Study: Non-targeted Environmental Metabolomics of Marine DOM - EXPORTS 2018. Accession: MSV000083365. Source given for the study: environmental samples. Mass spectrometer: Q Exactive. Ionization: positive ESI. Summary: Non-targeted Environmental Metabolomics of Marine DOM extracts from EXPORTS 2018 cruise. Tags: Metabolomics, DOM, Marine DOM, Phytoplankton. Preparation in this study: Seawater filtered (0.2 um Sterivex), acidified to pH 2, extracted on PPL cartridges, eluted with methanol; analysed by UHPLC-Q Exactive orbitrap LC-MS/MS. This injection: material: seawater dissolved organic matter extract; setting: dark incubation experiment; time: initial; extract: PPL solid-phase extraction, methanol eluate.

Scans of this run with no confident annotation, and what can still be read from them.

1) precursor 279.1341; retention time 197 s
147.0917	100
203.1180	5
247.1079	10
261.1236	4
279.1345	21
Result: [M+H]+ of C14H18N2O4, probably alpha-ribazole, Cc1cc2ncn(C3OC(CO)C(O)C3O)c2cc1C. Class: Nucleoside and nucleotide analogues. Confidence 0.81.
Candidates for C14H18N2O4 [M+H]+, with the chance of each: 81% alpha-ribazole, Cc1cc2ncn(C3OC(CO)C(O)C3O)c2cc1C; 19% other
Fragment ions: 147.0917: C9H11N2+ (loss of C5H8O4); 203.1180: C12H15N2O+ (loss of C2H4O3); 247.1079: C13H15N2O3+ (loss of CH4O); 261.1236: C14H17N2O3+ (loss of H2O); 279.1345: C14H19N2O4+ precursor

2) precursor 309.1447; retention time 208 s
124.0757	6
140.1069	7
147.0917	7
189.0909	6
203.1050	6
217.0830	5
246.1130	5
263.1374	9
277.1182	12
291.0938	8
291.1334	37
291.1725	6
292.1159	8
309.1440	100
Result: Ion C15H21N2O5+, likely [M+H]+ of C15H20N2O5; structure open. Confidence 0.79.
Fragment ions: 124.0757: C7H10NO+ (loss of C8H11NO4); 140.1069: C8H14NO+ (loss of C7H7NO4); 147.0917: C9H11N2+ (loss of C6H10O5); 189.0909: C12H13O2+ (loss of C3H8N2O3); 217.0830: C8H13N2O5+ (loss of C7H8); 246.1130: C14H16NO3+ (loss of CH5NO2); 277.1182: C14H17N2O4+ (loss of CH4O); 291.1334: C15H19N2O4+ (loss of H2O); 309.1440: C15H21N2O5+ precursor

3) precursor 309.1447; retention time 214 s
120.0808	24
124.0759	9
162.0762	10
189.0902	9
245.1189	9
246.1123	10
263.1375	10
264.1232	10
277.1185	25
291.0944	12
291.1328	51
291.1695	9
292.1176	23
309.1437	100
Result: Ion C15H21N2O5+, likely [M+H]+ of C15H20N2O5; structure open. Confidence 0.74.
Fragment ions: 120.0808: C8H10N+ (loss of C7H11NO5); 124.0759: C7H10NO+ (loss of C8H11NO4); 162.0762: C6H12NO4+ (loss of C9H9NO); 189.0902: C12H13O2+ (loss of C3H8N2O3); 246.1123: C14H16NO3+ (loss of CH5NO2); 264.1232: C14H18NO4+ (loss of CH3NO); 277.1185: C14H17N2O4+ (loss of CH4O); 292.1176: C15H18NO5+ (loss of NH3); 309.1437: C15H21N2O5+ precursor

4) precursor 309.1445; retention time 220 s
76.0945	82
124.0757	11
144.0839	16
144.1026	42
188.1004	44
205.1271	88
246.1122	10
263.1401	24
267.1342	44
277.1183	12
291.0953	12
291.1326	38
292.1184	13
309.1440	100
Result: Best ion formula, uncertain: C15H21N2O5+.

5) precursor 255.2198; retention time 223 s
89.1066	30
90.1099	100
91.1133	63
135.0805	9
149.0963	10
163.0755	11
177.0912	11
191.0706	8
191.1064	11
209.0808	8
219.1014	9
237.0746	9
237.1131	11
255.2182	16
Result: Not annotated.

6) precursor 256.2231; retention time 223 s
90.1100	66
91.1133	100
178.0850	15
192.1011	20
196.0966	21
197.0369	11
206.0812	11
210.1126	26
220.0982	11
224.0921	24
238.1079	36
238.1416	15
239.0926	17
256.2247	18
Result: Unassigned.

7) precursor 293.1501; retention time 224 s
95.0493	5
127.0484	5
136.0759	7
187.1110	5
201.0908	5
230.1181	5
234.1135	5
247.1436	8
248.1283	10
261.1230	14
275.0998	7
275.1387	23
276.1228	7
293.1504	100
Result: Ion C15H21N2O4+, likely [M+H]+ of C15H20N2O4; structure open. Confidence 0.74.
Candidates for C15H20N2O4 [M+H]+, with the chance of each: 6% Bripiodionen, CC(C)C1OC(=C2C(=O)C(CC(N)=O)N=C2O)C=CC1C; 5% Epiderstatin, CC1CC(C)C(O)=NC1=CC(=O)CC1CC(=O)N=C(O)C1; 89% other
Fragment ions: 95.0493: C6H7O+ (loss of C9H14N2O3); 136.0759: C8H10NO+ (loss of C7H11NO3); 187.1110: C13H15O+ (loss of C2H6N2O3); 201.0908: C13H13O2+ (loss of C2H8N2O2); 230.1181: C14H16NO2+ (loss of CH5NO2); 234.1135: C13H16NO3+ (loss of C2H5NO); 247.1436: C14H19N2O2+ (loss of CH2O2); 248.1283: C14H18NO3+ (loss of CH3NO); 261.1230: C14H17N2O3+ (loss of CH4O); 275.1387: C15H19N2O3+ (loss of H2O); 276.1228: C15H18NO4+ (loss of NH3); 293.1504: C15H21N2O4+ precursor

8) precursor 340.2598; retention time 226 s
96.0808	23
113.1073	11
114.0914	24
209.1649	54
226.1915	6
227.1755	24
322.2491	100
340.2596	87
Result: [M+H]+ of C18H33N3O3, probably O=C1CCCCCNC(=O)CCCCCNC(=O)CCCCCN1. Class: Lactams. Confidence 0.75.
Candidates for C18H33N3O3 [M+H]+, with the chance of each: 75% O=C1CCCCCNC(=O)CCCCCNC(=O)CCCCCN1; 25% other
Fragment ions: 96.0808: C6H10N+; 113.1073: C6H13N2+; 114.0914: C6H12NO+; 209.1649: C12H21N2O+ (loss of C6H13NO2); 226.1915: C12H24N3O+ (loss of C6H10O2); 227.1755: C12H23N2O2+ (loss of C6H11NO); 322.2491: C18H32N3O2+ (loss of H2O); 340.2596: C18H34N3O3+ precursor
